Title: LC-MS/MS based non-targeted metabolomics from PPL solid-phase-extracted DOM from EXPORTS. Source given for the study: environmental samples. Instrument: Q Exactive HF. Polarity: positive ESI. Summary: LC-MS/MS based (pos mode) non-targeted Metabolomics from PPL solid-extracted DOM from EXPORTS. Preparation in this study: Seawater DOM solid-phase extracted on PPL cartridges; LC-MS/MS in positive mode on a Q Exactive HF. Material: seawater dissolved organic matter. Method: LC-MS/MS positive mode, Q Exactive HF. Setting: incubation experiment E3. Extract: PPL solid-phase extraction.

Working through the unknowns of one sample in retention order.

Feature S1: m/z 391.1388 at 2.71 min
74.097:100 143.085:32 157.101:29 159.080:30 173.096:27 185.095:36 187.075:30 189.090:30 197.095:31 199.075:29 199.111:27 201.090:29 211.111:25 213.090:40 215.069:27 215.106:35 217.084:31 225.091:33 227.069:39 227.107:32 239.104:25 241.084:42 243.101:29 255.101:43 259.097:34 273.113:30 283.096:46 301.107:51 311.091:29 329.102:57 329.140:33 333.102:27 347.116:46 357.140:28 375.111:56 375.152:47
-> Composition C20H23O8+; not identified further. A better scan would help confirm this.

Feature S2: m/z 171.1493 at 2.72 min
55.055:11[C4H7+ loss of C5H12N2O] 72.045:91[C3H6NO+ loss of C6H13N] 83.086:26[C6H11+ loss of C3H8N2O] 89.071:100[C3H9N2O+ loss of C6H10] 93.070:4[C7H9+ loss of C2H10N2O] 97.065:5[C6H9O+ loss of C3H10N2] 107.086:5[C8H11+ loss of CH8N2O] 111.044:8 111.081:11[C7H11O+ loss of C2H8N2] 125.096:5[C8H13O+ loss of CH6N2] 128.062:7 143.085:15 148.977:9 153.091:5 156.093:13 171.149:99[C9H19N2O+ (precursor)]
-> Likely formula C9H18N2O ([M+H]+, ion C9H19N2O+). Estimated probability 0.86.
Structure candidates for C9H18N2O [M+H]+, most likely first: 0.23 3-Cyclohexyl-1,1-dimethylurea, CN(C)C(=O)NC1CCCCC1; 0.77 other

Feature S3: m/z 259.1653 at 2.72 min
100.076:100[C5H10NO+ loss of C7H13NO3] 111.045:8[C6H7O2+ loss of C6H16N2O2] 115.076:20[C6H11O2+ loss of C6H12N2O2] 128.070:8[C6H10NO2+ loss of C6H13NO2] 132.102:5[C6H14NO2+ loss of C6H9NO2] 143.085:5[C11H11+ loss of CH12N2O4] 157.101:6 164.108:13[C10H14NO+ loss of C2H9NO3] 166.123:4[C10H16NO+ loss of C2H7NO3] 185.096:8 192.102:36[C11H14NO2+ loss of CH9NO2] 196.133:5[C11H18NO2+ loss of CH5NO2] 210.112:18[C11H16NO3+ loss of CH7NO] 213.090:9 214.143:16 231.102:5 241.094:5 242.139:21[C12H20NO4+ loss of NH3]
-> Likely formula C12H22N2O4 ([M+H]+, ion C12H23N2O4+). Estimated probability 0.77.

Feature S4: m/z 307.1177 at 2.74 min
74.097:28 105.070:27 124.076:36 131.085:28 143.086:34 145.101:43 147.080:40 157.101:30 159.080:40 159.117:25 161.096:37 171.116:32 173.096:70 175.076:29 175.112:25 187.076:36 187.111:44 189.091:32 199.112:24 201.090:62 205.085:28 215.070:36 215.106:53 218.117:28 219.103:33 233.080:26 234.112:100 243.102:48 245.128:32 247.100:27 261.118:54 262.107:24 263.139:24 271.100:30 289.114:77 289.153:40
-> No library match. No formula scored well. Precursor loses CH2O2 + H2O to 243.102, C5H8O4 to 175.076, C6H8O6 to 131.085. Small ions: 143.086 C11H11+, 124.076 C7H10NO+, 105.070 C8H9+, 74.097 C4H12N+.

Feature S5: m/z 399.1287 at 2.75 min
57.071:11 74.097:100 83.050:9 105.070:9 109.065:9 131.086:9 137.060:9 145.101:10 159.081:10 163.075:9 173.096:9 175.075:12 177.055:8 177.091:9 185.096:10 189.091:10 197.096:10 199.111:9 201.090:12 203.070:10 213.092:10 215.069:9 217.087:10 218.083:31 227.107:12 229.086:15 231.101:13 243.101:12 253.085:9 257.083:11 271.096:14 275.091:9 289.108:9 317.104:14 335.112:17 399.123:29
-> Best ion formula, uncertain: C18H23O10+. A better scan would help confirm this.

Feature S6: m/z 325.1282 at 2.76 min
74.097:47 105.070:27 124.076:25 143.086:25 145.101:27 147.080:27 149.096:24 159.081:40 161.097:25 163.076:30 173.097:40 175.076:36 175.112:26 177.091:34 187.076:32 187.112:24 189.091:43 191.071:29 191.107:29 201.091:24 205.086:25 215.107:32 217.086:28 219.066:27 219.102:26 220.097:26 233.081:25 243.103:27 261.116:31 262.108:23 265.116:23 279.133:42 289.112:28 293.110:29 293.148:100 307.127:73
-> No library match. No formula scored well. Precursor loses C6H10O5 to 163.076, C6H8O6 to 149.096. Small ions: 149.096 C10H13O+, 147.080 C10H11O+, 145.101 C11H13+, 143.086 C11H11+, 124.076 C7H10NO+, 105.070 C8H9+.

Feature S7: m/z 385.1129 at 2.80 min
57.071:12[C4H9+] 74.097:100 83.050:9[C5H7O+] 93.070:10[C7H9+] 107.086:9[C8H11+] 119.086:9[C9H11+] 121.064:10[C8H9O+] 123.045:9[C7H7O2+] 123.081:14[C8H11O+] 135.080:10[C9H11O+] 147.080:9[C10H11O+] 149.060:10[C9H9O2+] 157.101:11[C12H13+] 159.081:10[C11H11O+] 161.096:14[C11H13O+] 173.097:11[C12H13O+] 175.076:11[C11H11O2+] 185.096:12[C13H13O+] 187.075:12[C12H11O2+ loss of C5H10O8] 189.091:15[C12H13O2+ loss of C5H8O8] 201.091:19[C13H13O2+ loss of C4H8O8] 203.108:9 207.065:11[C11H11O4+ loss of C6H10O6] 213.129:10 215.071:10[C13H11O3+ loss of C4H10O7] 215.106:14 217.086:14[C13H13O3+ loss of C4H8O7] 219.064:10 229.086:15[C14H13O3+ loss of C3H8O7] 231.102:11[C14H15O3+ loss of C3H6O7] 243.102:10[C15H15O3+ loss of C2H6O7] 247.097:12[C14H15O4+ loss of C3H6O6] 275.092:11[C15H15O5+ loss of C2H6O5] 285.114:12 303.088:13[C16H15O6+ loss of CH6O4] 321.099:12
-> Best ion formula, uncertain: C17H21O10+. Estimated probability 0.63.

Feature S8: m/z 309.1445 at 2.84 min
69.034:18[C4H5O+] 105.070:18[C8H9+] 109.065:19[C7H9O+] 119.086:19[C9H11+ loss of C6H10N2O5] 124.076:20[C7H10NO+ loss of C8H11NO4] 131.086:26[C10H11+ loss of C5H10N2O5] 135.081:17[C9H11O+ loss of C6H10N2O4] 145.101:30[C11H13+ loss of C4H8N2O5] 147.080:30[C10H11O+ loss of C5H10N2O4] 157.101:25[C12H13+ loss of C3H8N2O5] 159.081:33[C11H11O+ loss of C4H10N2O4] 161.096:28[C11H13O+ loss of C4H8N2O4] 163.076:20[C10H11O2+ loss of C5H10N2O3] 173.097:28[C12H13O+ loss of C3H8N2O4] 175.075:38 175.112:26[C12H15O+ loss of C3H6N2O4] 189.091:36 199.076:19[C13H11O2+ loss of C2H10N2O3] 201.091:21[C13H13O2+ loss of C2H8N2O3] 203.071:30[C12H11O3+ loss of C3H10N2O2] 203.107:25[C13H15O2+ loss of C2H6N2O3] 217.085:44 217.123:22[C14H17O2+ loss of CH4N2O3] 218.063:26 245.081:20[C14H13O4+ loss of CH8N2O] 245.120:21 246.113:24[C14H16NO3+ loss of CH5NO2] 249.121:18 263.094:23 263.140:31[C14H19N2O3+ loss of CH2O2] 264.124:20[C14H18NO4+ loss of CH3NO] 273.117:19 291.133:54 291.172:17 292.118:23[C15H18NO5+ loss of NH3] 309.144:100[C15H21N2O5+ (precursor)]
-> Composition C15H21N2O5+; not identified further. A better scan would help confirm this. Estimated probability 0.97.

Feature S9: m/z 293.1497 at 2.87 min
119.086:8[C9H11+ loss of C6H10N2O4] 124.076:6[C7H10NO+ loss of C8H11NO3] 131.085:9[C10H11+ loss of C5H10N2O4] 136.039:9[C7H6NO2+ loss of C8H15NO2] 136.076:8[C8H10NO+ loss of C7H11NO3] 140.070:6[C7H10NO2+ loss of C8H11NO2] 145.101:11[C11H13+ loss of C4H8N2O4] 147.080:7[C10H11O+ loss of C5H10N2O3] 154.050:15[C7H8NO3+ loss of C8H13NO] 157.101:8[C12H13+ loss of C3H8N2O4] 159.081:11[C11H11O+ loss of C4H10N2O3] 159.117:7[C12H15+ loss of C3H6N2O4] 161.096:8[C11H13O+ loss of C4H8N2O3] 173.096:15[C12H13O+ loss of C3H8N2O3] 175.076:7[C11H11O2+ loss of C4H10N2O2] 175.099:7[C11H13NO+•] 177.091:7[C11H13O2+ loss of C4H8N2O2] 187.075:12[C12H11O2+ loss of C3H10N2O2] 187.111:10[C13H15O+ loss of C2H6N2O3] 190.086:9[C11H12NO2+ loss of C4H9NO2] 201.090:14 203.107:8[C13H15O2+ loss of C2H6N2O2] 204.102:7[C12H14NO2+ loss of C3H7NO2] 204.138:8[C13H18NO+ loss of C2H3NO3] 205.087:8[C12H13O3+ loss of C3H8N2O] 206.082:7[C11H12NO3+ loss of C4H9NO] 220.096:12 229.085:8 230.118:6[C14H16NO2+ loss of CH5NO2] 247.099:11 247.143:12 248.129:30[C14H18NO3+ loss of CH3NO] 275.099:11 275.138:21 276.123:7[C15H18NO4+ loss of NH3] 293.150:100[C15H21N2O4+ (precursor)]
-> Composition C15H21N2O4+; not identified further. A better scan would help confirm this. Estimated probability 0.96.
Structure candidates for C15H20N2O4 [M+H]+, most likely first: 0.15 Bripiodionen, CC(C)C1OC(=C2C(=O)C(CC(N)=O)N=C2O)C=CC1C; 0.11 Epiderstatin, CC1CC(C)C(O)=NC1=CC(=O)CC1CC(=O)N=C(O)C1; 0.03 CC1CC(C)C(O)=C(C(=N)CC2CC(=O)NC(=O)C2)C1=O; 0.71 other

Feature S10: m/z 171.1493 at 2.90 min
55.055:12[C4H7+ loss of C5H12N2O] 67.055:4[C5H7+ loss of C4H12N2O] 69.070:5[C5H9+ loss of C4H10N2O] 71.050:21[C4H7O+ loss of C5H12N2] 72.045:90[C3H6NO+ loss of C6H13N] 79.055:5[C6H7+ loss of C3H12N2O] 83.086:29[C6H11+ loss of C3H8N2O] 85.065:4[C5H9O+ loss of C4H10N2] 89.071:100[C3H9N2O+ loss of C6H10] 97.065:13[C6H9O+ loss of C3H10N2] 107.086:5[C8H11+ loss of CH8N2O] 111.044:7 111.081:5[C7H11O+ loss of C2H8N2] 125.060:5 125.096:5[C8H13O+ loss of CH6N2] 128.062:9 143.085:14 148.977:11 153.091:4 156.094:18 171.149:88[C9H19N2O+ (precursor)]
-> Likely formula C9H18N2O ([M+H]+, ion C9H19N2O+). Estimated probability 0.85.
Structure candidates for C9H18N2O [M+H]+, most likely first: 0.23 3-Cyclohexyl-1,1-dimethylurea, CN(C)C(=O)NC1CCCCC1; 0.77 other

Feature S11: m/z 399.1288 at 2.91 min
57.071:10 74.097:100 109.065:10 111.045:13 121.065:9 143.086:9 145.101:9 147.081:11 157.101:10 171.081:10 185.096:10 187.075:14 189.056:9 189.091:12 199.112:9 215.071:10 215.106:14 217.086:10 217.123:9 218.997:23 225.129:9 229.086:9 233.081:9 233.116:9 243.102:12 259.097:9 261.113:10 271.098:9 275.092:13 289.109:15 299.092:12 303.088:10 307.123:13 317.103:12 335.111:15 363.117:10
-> Best ion formula, uncertain: C18H23O10+.

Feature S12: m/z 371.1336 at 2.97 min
74.097:100 75.100:13 83.050:15[C5H7O+] 89.060:36[C4H9O2+] 95.050:14[C6H7O+] 109.065:11[C7H9O+] 113.061:12[C6H9O2+] 135.080:13[C9H11O+] 145.101:16[C11H13+] 147.081:16[C10H11O+] 157.101:12[C12H13+] 159.080:15[C11H11O+] 161.060:15[C10H9O2+] 171.116:12 173.096:20[C12H13O+ loss of C5H10O8] 175.076:13[C11H11O2+ loss of C6H12O7] 175.112:13[C12H15O+ loss of C5H8O8] 177.055:12[C10H9O3+ loss of C7H14O6] 187.075:15[C12H11O2+ loss of C5H12O7] 189.092:17[C12H13O2+ loss of C5H10O7] 191.070:12 191.107:12[C12H15O2+ loss of C5H8O7] 201.091:22[C13H13O2+ loss of C4H10O7] 203.070:15[C12H11O3+ loss of C5H12O6] 203.108:13[C13H15O2+ loss of C4H8O7] 215.070:15 215.106:12[C14H15O2+ loss of C3H8O7] 217.086:19[C13H13O3+ loss of C4H10O6] 219.906:12 229.086:15[C14H13O3+ loss of C3H10O6] 233.079:12 243.101:16[C15H15O3+ loss of C2H8O6] 247.096:14 289.108:17[C16H17O5+ loss of CH6O4] 307.121:12 317.102:11[C17H17O6+ loss of 3 H2O]
-> Likely formula C17H22O9 ([M+H]+, ion C17H23O9+). Estimated probability 0.79.

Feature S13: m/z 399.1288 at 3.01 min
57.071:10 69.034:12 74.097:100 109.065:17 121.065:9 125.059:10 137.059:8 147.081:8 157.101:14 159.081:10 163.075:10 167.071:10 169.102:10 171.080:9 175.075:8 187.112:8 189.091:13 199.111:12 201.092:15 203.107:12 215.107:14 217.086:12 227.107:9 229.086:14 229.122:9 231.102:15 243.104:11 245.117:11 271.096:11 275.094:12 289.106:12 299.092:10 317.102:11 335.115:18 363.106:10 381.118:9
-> Best ion formula, uncertain: C18H23O10+. A better scan would help confirm this.

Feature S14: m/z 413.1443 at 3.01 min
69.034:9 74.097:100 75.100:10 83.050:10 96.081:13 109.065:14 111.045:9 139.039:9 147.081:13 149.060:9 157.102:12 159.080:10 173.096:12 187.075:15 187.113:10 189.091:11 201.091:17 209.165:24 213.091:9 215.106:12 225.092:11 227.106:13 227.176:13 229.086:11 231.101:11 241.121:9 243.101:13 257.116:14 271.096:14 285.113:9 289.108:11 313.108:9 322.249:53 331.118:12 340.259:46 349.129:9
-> Best ion formula, uncertain: C19H25O10+. A better scan would help confirm this. Some main peaks are unassigned, so the spectrum may be mixed.

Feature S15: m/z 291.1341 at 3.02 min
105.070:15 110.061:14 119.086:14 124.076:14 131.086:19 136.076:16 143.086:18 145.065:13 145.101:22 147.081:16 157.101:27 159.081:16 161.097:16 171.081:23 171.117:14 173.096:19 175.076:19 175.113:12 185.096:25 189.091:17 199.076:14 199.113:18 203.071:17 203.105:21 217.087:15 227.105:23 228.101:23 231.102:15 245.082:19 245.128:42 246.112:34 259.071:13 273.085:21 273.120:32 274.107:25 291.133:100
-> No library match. No formula scored well. Precursor loses CH3NO to 246.112. Small ions: 171.117 C13H15+, 157.101 C12H13+, 143.086 C11H11+, 136.076 C8H10NO+, 131.086 C10H11+, 124.076 C7H10NO+, 119.086 C9H11+, 110.061 C6H8NO+, 105.070 C8H9+.

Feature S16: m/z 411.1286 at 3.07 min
69.034:17[C4H5O+] 74.097:100 83.050:15[C5H7O+] 109.065:16[C7H9O+] 147.080:13[C10H11O+] 159.081:15[C11H11O+] 173.096:18[C12H13O+] 187.075:15 189.090:14 197.096:19[C14H13O+] 201.091:17 211.111:19 213.091:23[C14H13O2+ loss of C5H10O8] 213.127:16[C15H17O+ loss of C4H6O9] 215.070:15[C13H11O3+ loss of C6H12O7] 215.106:17 217.086:14[C13H13O3+ loss of C6H10O7] 219.202:25 229.086:16[C14H13O3+ loss of C5H10O7] 229.123:14[C15H17O2+ loss of C4H6O8] 231.101:14 241.086:17[C15H13O3+ loss of C4H10O7] 255.101:15 257.117:14 259.096:21 273.112:23[C16H17O4+ loss of C3H6O6] 283.096:15[C17H15O4+ loss of C2H8O6] 287.091:22[C16H15O5+ loss of C3H8O5] 301.107:16[C17H17O5+ loss of C2H6O5] 305.102:17[C16H17O6+ loss of C3H6O4] 319.120:14 329.101:21 347.113:29[C18H19O7+ loss of CH2O2 + H2O] 375.106:14 393.123:28 411.127:22[C19H23O10+ (precursor)]
-> Best ion formula, uncertain: C19H23O10+. Estimated probability 0.82.
